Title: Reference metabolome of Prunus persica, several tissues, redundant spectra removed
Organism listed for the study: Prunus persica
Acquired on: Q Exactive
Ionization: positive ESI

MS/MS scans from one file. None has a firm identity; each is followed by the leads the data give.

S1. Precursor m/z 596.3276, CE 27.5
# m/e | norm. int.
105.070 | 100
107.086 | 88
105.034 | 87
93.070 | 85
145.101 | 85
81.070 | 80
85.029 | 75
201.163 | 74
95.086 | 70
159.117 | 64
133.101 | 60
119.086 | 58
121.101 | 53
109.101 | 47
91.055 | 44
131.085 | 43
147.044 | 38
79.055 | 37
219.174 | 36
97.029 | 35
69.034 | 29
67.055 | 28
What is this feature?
Ion C27H50NO13+, likely [M+NH4]+ of C27H46O13; structure open. Estimated probability 0.82.
Assigned peaks: 67.055: C5H7+ | 69.034: C4H5O+ | 79.055: C6H7+ | 81.070: C6H9+ | 85.029: C4H5O2+ | 91.055: C7H7+ | 93.070: C7H9+ | 95.086: C7H11+ | 97.029: C5H5O2+ | 105.034: C7H5O+ | 105.070: C8H9+ | 107.086: C8H11+ | 109.101: C8H13+ | 119.086: C9H11+ | 121.101: C9H13+ | 131.085: C10H11+ | 133.101: C10H13+ | 145.101: C11H13+ | 147.044: C9H7O2+ | 159.117: C12H15+ | 201.163: C15H21+ | 219.174: C15H23O+

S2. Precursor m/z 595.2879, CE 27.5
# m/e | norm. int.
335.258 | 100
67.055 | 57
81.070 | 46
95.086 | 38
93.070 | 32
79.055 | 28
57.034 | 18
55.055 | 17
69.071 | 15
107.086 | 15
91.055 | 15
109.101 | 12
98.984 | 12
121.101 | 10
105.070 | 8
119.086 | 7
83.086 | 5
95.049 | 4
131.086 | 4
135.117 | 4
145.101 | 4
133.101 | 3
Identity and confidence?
Probably LPI 18:3, C27H47O12P, as [M+H]+. Estimated probability 0.71.
Assigned peaks: 55.055: C4H7+ | 57.034: C3H5O+ | 67.055: C5H7+ | 69.071: C5H9+ | 79.055: C6H7+ | 81.070: C6H9+ | 83.086: C6H11+ | 91.055: C7H7+ | 93.070: C7H9+ | 95.049: C6H7O+ | 95.086: C7H11+ | 98.984: H4O4P+ | 105.070: C8H9+ | 107.086: C8H11+ | 109.101: C8H13+ | 119.086: C9H11+ | 121.101: C9H13+ | 335.258: C21H35O3+

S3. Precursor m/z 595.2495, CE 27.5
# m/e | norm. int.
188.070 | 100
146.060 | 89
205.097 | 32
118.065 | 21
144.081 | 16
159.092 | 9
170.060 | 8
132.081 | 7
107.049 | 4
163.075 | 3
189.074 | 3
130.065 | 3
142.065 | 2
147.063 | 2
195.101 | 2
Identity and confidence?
Tentative formulas, best first: C28H39N2O12+, score 0.22. Small ions: 159.092 C10H11N2+, 144.081 C10H10N+, 132.081 C9H10N+, 118.065 C8H8N+.

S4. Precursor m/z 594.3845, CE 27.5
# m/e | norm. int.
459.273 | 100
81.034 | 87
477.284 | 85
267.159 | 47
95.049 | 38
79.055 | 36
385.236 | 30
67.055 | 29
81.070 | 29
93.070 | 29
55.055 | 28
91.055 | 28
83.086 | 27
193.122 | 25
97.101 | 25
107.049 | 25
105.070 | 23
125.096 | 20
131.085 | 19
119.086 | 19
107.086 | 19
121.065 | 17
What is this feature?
Small ions: 131.085 C10H11+, 125.096 C8H13O+, 121.065 C8H9O+, 119.086 C9H11+, 107.086 C8H11+, 107.049 C7H7O+, 105.070 C8H9+, 97.101 C7H13+, 95.049 C6H7O+, 93.070 C7H9+, 91.055 C7H7+, 83.086 C6H11+, 81.070 C6H9+, 81.034 C5H5O+, 79.055 C6H7+, 67.055 C5H7+. Possible markers: 91.055 (benzyl or tropylium).

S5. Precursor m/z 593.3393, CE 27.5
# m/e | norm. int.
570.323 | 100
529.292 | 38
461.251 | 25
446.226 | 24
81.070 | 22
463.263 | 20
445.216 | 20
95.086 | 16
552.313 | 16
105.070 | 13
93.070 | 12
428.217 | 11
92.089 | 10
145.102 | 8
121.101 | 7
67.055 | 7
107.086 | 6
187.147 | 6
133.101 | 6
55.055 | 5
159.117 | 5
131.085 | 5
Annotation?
Small ions: 159.117 C12H15+, 145.102 C11H13+, 133.101 C10H13+, 131.085 C10H11+, 121.101 C9H13+, 107.086 C8H11+, 105.070 C8H9+, 95.086 C7H11+, 93.070 C7H9+, 81.070 C6H9+, 67.055 C5H7+.

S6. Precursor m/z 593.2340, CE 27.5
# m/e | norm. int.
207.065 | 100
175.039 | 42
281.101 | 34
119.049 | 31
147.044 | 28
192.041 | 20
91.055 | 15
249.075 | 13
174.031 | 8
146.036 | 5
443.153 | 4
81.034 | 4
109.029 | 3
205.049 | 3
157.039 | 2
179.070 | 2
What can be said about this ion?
Best ion formula, uncertain: C28H37N2O12+. Estimated probability 0.88.
Assigned peaks: 81.034: C5H5O+ | 91.055: C7H7+ | 119.049: C8H7O+ | 147.044: C9H7O2+ | 175.039: C10H7O3+ | 192.041: C10H8O4+• | 207.065: C11H11O4+ | 249.075: C13H13O5+ | 281.101: C14H17O6+

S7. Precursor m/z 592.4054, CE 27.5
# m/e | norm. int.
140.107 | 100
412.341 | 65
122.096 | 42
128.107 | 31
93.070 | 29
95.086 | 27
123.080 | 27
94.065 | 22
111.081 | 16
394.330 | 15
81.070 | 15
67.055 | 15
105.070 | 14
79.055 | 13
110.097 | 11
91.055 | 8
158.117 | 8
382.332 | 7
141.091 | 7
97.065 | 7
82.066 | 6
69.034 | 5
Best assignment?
Probably HexCer 24:1;O4, C30H57NO10, as [M+H]+. Estimated probability 0.75.
Assigned peaks: 67.055: C5H7+ | 69.034: C4H5O+ | 79.055: C6H7+ | 81.070: C6H9+ | 82.066: C5H8N+ | 91.055: C7H7+ | 93.070: C7H9+ | 94.065: C6H8N+ | 95.086: C7H11+ | 97.065: C6H9O+ | 105.070: C8H9+ | 110.097: C7H12N+ | 111.081: C7H11O+ | 122.096: C8H12N+ | 123.080: C8H11O+ | 128.107: C7H14NO+ | 140.107: C8H14NO+ | 141.091: C8H13O2+ | 158.117: C8H16NO2+ | 382.332: C23H44NO3+ | 412.341: C24H46NO4+

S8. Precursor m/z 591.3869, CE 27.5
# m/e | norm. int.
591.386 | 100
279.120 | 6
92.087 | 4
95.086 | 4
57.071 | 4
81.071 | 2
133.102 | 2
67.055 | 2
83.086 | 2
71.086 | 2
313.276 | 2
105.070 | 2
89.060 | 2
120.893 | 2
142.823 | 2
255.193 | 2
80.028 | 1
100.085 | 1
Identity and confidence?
Best ion formula, uncertain: C32H56NaO8+. Estimated probability 0.79.
Assigned peaks: 57.071: C4H9+ | 67.055: C5H7+ | 71.086: C5H11+ | 81.071: C6H9+ | 83.086: C6H11+ | 95.086: C7H11+ | 105.070: C8H9+ | 133.102: C10H13+ | 255.193: C13H28NaO3+ | 279.120: C13H20NaO5+ | 591.386: C32H56NaO8+ precursor

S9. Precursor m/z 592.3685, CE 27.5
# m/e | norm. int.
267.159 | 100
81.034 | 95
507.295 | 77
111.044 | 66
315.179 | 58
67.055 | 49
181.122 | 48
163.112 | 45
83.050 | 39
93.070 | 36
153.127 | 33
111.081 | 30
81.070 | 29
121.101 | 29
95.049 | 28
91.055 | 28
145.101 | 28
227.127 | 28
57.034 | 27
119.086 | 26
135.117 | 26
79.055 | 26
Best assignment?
Best ion formula, uncertain: C29H54NO11+. Estimated probability 0.59.
Assigned peaks: 57.034: C3H5O+ | 67.055: C5H7+ | 79.055: C6H7+ | 81.034: C5H5O+ | 81.070: C6H9+ | 83.050: C5H7O+ | 91.055: C7H7+ | 93.070: C7H9+ | 95.049: C6H7O+ | 111.044: C6H7O2+ | 111.081: C7H11O+ | 119.086: C9H11+ | 121.101: C9H13+ | 135.117: C10H15+ | 145.101: C11H13+ | 153.127: C10H17O+ | 163.112: C11H15O+ | 181.122: C11H17O2+ | 267.159: C15H23O4+ | 507.295: C28H43O8+ loss of CH11NO3

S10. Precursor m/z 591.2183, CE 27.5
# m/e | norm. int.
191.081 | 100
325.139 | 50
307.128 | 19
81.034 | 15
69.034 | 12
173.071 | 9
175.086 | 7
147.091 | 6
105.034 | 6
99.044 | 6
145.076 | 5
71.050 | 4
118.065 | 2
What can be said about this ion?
Best ion formula, uncertain: C28H35N2O12+. Estimated probability 0.70.
Assigned peaks: 69.034: C4H5O+ | 71.050: C4H7O+ | 81.034: C5H5O+ | 99.044: C5H7O2+ | 105.034: C7H5O+ | 145.076: C9H9N2+ | 147.091: C9H11N2+ | 173.071: C10H9N2O+ | 175.086: C10H11N2O+ | 191.081: C10H11N2O2+ | 307.128: C15H19N2O5+ | 325.139: C15H21N2O6+

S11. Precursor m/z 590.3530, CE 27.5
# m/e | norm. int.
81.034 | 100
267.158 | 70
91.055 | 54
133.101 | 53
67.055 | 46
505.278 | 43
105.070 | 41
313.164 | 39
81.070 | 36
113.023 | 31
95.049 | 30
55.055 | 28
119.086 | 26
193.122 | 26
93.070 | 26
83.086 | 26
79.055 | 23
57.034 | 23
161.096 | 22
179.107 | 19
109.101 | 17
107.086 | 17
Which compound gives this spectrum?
Best ion formula, uncertain: C29H52NO11+. Estimated probability 0.80.
Assigned peaks: 55.055: C4H7+ | 57.034: C3H5O+ | 67.055: C5H7+ | 79.055: C6H7+ | 81.034: C5H5O+ | 81.070: C6H9+ | 83.086: C6H11+ | 91.055: C7H7+ | 93.070: C7H9+ | 95.049: C6H7O+ | 105.070: C8H9+ | 107.086: C8H11+ | 109.101: C8H13+ | 113.023: C5H5O3+ | 119.086: C9H11+ | 133.101: C10H13+ | 161.096: C11H13O+ | 179.107: C11H15O2+ | 193.122: C12H17O2+ | 313.164: C16H25O6+

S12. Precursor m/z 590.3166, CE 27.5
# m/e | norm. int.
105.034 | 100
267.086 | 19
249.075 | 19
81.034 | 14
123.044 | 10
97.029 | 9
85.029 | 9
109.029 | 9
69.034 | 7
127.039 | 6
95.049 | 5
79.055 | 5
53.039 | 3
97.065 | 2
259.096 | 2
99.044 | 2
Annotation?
Best ion formula, uncertain: C28H48NO12+. Estimated probability 0.61.
Assigned peaks: 69.034: C4H5O+ | 79.055: C6H7+ | 81.034: C5H5O+ | 85.029: C4H5O2+ | 95.049: C6H7O+ | 97.029: C5H5O2+ | 105.034: C7H5O+ | 109.029: C6H5O2+ | 123.044: C7H7O2+ | 127.039: C6H7O3+ | 249.075: C13H13O5+ | 267.086: C13H15O6+

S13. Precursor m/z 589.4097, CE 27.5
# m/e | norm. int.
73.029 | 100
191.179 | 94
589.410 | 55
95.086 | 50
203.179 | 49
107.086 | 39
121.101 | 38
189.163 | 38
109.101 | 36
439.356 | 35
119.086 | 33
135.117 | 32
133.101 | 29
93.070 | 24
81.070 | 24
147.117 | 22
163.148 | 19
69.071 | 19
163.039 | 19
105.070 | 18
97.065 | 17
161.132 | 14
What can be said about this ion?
[M+H]+ of C35H56O7; a weak lead is Sanguisorbin B, CC1CCC2(C(=O)O)CCC3(C)C(=CCC4C5(C)CCC(OC6OCC(O)C(O)C6O)C(C)(C)C5CCC43C)C2C1C or something close to it. Class: Prenol lipids. Estimated probability 0.50.
Possible structures for C35H56O7 [M+H]+ (probability): 0.13 CC1(C)CCC2(C(=O)O)CCC3(C)C(=CCC4C5(C)CCC(OC6OCC(O)C(O)C6O)C(C)(C)C5CCC43C)C2C1 | 0.06 Sanguisorbin B, CC1CCC2(C(=O)O)CCC3(C)C(=CCC4C5(C)CCC(OC6OCC(O)C(O)C6O)C(C)(C)C5CCC43C)C2C1C | 0.81 something else
Assigned peaks: 69.071: C5H9+ | 73.029: C3H5O2+ | 81.070: C6H9+ | 93.070: C7H9+ | 95.086: C7H11+ | 97.065: C6H9O+ | 105.070: C8H9+ | 107.086: C8H11+ | 109.101: C8H13+ | 119.086: C9H11+ | 121.101: C9H13+ | 133.101: C10H13+ | 135.117: C10H15+ | 147.117: C11H15+ | 161.132: C12H17+ | 163.039: C9H7O3+ | 163.148: C12H19+ | 189.163: C14H21+ | 191.179: C14H23+ | 203.179: C15H23+ | 439.356: C30H47O2+ | 589.410: C35H57O7+ precursor

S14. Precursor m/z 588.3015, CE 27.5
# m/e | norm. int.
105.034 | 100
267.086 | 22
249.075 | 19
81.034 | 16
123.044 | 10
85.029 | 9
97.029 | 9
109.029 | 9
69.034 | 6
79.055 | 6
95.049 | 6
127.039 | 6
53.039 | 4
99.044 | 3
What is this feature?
Tentative formulas, best first: C28H46NO12+, score 0.79. If right, neutral C28H42O12, [M+NH4]+. If C28H46NO12+: assigned ions: 267.086 C13H15O6+, 249.075 C13H13O5+, 127.039 C6H7O3+, 123.044 C7H7O2+, 109.029 C6H5O2+, 105.034 C7H5O+, 97.029 C5H5O2+, 95.049 C6H7O+, 85.029 C4H5O2+, 81.034 C5H5O+, 79.055 C6H7+, 69.034 C4H5O+.

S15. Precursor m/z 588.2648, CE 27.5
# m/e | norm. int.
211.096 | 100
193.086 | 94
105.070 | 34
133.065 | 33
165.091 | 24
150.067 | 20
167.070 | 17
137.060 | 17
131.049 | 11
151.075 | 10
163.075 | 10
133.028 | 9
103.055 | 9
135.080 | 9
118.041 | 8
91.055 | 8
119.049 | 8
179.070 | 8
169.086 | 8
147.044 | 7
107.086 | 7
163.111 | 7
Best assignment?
[M+NH4]+ of C27H38O13; a weak lead is COc1cc(C(O)C(CO)Oc2c(OC)cc(CCCO)cc2OC)ccc1OC1OC(CO)C(O)C(O)C1O or something close to it. Class: Lignan glycosides. Estimated probability 0.52.
Assigned peaks: 91.055: C7H7+ | 103.055: C8H7+ | 105.070: C8H9+ | 107.086: C8H11+ | 119.049: C8H7O+ | 131.049: C9H7O+ | 133.028: C8H5O2+ | 133.065: C9H9O+ | 135.080: C9H11O+ | 137.060: C8H9O2+ | 147.044: C9H7O2+ | 150.067: C9H10O2+• | 151.075: C9H11O2+ | 163.075: C10H11O2+ | 163.111: C11H15O+ | 165.091: C10H13O2+ | 167.070: C9H11O3+ | 169.086: C9H13O3+ | 179.070: C10H11O3+ | 193.086: C11H13O3+ | 211.096: C11H15O4+

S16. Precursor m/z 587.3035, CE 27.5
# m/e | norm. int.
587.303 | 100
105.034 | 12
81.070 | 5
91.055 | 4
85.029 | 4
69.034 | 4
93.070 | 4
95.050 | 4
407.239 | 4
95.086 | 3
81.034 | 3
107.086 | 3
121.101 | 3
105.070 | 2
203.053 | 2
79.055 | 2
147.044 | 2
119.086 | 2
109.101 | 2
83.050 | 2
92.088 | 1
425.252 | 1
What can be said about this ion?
Tentative formulas, best first: C27H48NaO12+, score 0.19. Small ions: 121.101 C9H13+, 119.086 C9H11+, 109.101 C8H13+, 107.086 C8H11+, 105.070 C8H9+, 95.086 C7H11+, 95.050 C6H7O+, 93.070 C7H9+, 91.055 C7H7+, 85.029 C4H5O2+, 83.050 C5H7O+, 81.070 C6H9+, 81.034 C5H5O+, 79.055 C6H7+. Possible markers: 91.055 (benzyl or tropylium).

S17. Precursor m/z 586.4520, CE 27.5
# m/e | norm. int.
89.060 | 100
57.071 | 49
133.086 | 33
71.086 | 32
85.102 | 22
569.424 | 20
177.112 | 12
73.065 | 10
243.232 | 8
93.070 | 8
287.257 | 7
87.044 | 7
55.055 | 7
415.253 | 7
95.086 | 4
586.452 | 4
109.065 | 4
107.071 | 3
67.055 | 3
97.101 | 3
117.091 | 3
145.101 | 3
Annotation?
[M+NH4]+ of C29H60O10; a weak lead is CCCCCCCCCCCOCCOCCOCCOCCOCCOCCOCCOCCOCCO or something close to it. Class: Organooxygen compounds. Estimated probability 0.60.
Possible structures for C29H60O10 [M+NH4]+ (probability): 0.60 CCCCCCCCCCCOCCOCCOCCOCCOCCOCCOCCOCCOCCO | 0.40 something else
Assigned peaks: 55.055: C4H7+ | 57.071: C4H9+ | 71.086: C5H11+ | 73.065: C4H9O+ | 85.102: C6H13+ | 87.044: C4H7O2+ | 89.060: C4H9O2+ | 93.070: C7H9+ | 95.086: C7H11+ | 133.086: C6H13O3+ | 177.112: C8H17O4+ | 243.232: C15H31O2+ | 415.253: C18H39O10+ | 569.424: C29H61O10+ loss of NH3 | 586.452: C29H64NO10+ precursor

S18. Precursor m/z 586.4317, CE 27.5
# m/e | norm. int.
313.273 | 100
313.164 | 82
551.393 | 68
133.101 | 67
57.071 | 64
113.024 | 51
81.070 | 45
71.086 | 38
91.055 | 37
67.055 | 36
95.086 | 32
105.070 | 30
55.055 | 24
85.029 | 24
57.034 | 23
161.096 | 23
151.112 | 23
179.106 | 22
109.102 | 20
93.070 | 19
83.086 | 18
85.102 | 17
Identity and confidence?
Best ion formula, uncertain: C32H60NO8+. Estimated probability 0.59.
Assigned peaks: 55.055: C4H7+ | 57.034: C3H5O+ | 57.071: C4H9+ | 67.055: C5H7+ | 71.086: C5H11+ | 81.070: C6H9+ | 83.086: C6H11+ | 85.029: C4H5O2+ | 85.102: C6H13+ | 91.055: C7H7+ | 93.070: C7H9+ | 95.086: C7H11+ | 105.070: C8H9+ | 109.102: C8H13+ | 113.024: C5H5O3+ | 133.101: C10H13+ | 151.112: C10H15O+ | 161.096: C11H13O+ | 179.106: C11H15O2+ | 313.164: C16H25O6+ | 313.273: C19H37O3+ | 551.393: C32H55O7+ loss of H2O + NH3

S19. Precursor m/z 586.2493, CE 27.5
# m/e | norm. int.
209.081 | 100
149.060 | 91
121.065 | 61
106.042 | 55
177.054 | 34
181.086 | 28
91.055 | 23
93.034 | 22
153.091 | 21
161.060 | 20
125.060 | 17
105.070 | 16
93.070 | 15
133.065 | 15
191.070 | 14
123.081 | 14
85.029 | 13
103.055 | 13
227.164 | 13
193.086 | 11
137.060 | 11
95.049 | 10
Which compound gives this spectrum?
Tentative formulas, best first: C27H40NO13+, score 0.85. If right, neutral C27H36O13, [M+NH4]+. If C27H40NO13+: peaks explained: 227.164 C13H23O3+, 209.081 C11H13O4+, 193.086 C11H13O3+, 191.070 C11H11O3+, 181.086 C10H13O3+, 177.054 C10H9O3+, 161.060 C10H9O2+, 153.091 C9H13O2+, 149.060 C9H9O2+, 137.060 C8H9O2+, 133.065 C9H9O+, 125.060 C7H9O2+, 123.081 C8H11O+, 121.065 C8H9O+, 105.070 C8H9+, 103.055 C8H7+, 95.049 C6H7O+, 93.070 C7H9+, 93.034 C6H5O+, 91.055 C7H7+, 85.029 C4H5O2+.

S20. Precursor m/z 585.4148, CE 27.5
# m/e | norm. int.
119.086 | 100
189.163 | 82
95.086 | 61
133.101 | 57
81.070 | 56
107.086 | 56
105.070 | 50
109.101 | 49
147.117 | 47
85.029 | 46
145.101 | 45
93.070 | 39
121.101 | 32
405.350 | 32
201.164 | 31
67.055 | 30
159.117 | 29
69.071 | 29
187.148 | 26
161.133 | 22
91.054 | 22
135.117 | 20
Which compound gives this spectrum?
Best ion formula, uncertain: C36H57O6+. Estimated probability 0.70.
Assigned peaks: 67.055: C5H7+ | 69.071: C5H9+ | 81.070: C6H9+ | 85.029: C4H5O2+ | 91.054: C7H7+ | 93.070: C7H9+ | 95.086: C7H11+ | 105.070: C8H9+ | 107.086: C8H11+ | 109.101: C8H13+ | 119.086: C9H11+ | 121.101: C9H13+ | 133.101: C10H13+ | 135.117: C10H15+ | 145.101: C11H13+ | 147.117: C11H15+ | 159.117: C12H15+ | 161.133: C12H17+ | 187.148: C14H19+ | 189.163: C14H21+ | 201.164: C15H21+

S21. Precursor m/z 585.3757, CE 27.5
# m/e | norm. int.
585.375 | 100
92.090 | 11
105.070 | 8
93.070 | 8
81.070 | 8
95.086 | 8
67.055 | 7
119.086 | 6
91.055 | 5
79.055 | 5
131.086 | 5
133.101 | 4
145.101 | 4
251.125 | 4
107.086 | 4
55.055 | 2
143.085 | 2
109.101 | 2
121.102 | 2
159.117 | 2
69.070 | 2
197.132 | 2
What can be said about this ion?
Ion C33H54NaO7+, likely [M+Na]+ of C33H54O7; structure open. Estimated probability 0.91.
Assigned peaks: 55.055: C4H7+ | 67.055: C5H7+ | 69.070: C5H9+ | 79.055: C6H7+ | 81.070: C6H9+ | 91.055: C7H7+ | 93.070: C7H9+ | 95.086: C7H11+ | 105.070: C8H9+ | 107.086: C8H11+ | 109.101: C8H13+ | 119.086: C9H11+ | 121.102: C9H13+ | 131.086: C10H11+ | 133.101: C10H13+ | 143.085: C11H11+ | 145.101: C11H13+ | 159.117: C12H15+ | 197.132: C15H17+ | 585.375: C33H54NaO7+ precursor

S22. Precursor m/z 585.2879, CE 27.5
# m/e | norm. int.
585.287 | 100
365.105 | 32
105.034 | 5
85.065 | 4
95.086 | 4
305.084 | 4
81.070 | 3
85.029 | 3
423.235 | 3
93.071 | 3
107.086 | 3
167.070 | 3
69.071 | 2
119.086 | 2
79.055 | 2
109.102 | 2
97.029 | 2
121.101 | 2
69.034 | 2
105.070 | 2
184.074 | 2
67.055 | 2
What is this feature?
Best ion formula, uncertain: C27H46NaO12+. Estimated probability 0.88.
Assigned peaks: 67.055: C5H7+ | 69.034: C4H5O+ | 69.071: C5H9+ | 79.055: C6H7+ | 81.070: C6H9+ | 85.029: C4H5O2+ | 85.065: C5H9O+ | 93.071: C7H9+ | 95.086: C7H11+ | 97.029: C5H5O2+ | 105.034: C7H5O+ | 105.070: C8H9+ | 107.086: C8H11+ | 109.102: C8H13+ | 119.086: C9H11+ | 121.101: C9H13+ | 167.070: C9H11O3+ | 305.084: C10H18NaO9+ | 365.105: C12H22NaO11+ | 423.235: C21H36NaO7+ | 585.287: C27H46NaO12+ precursor
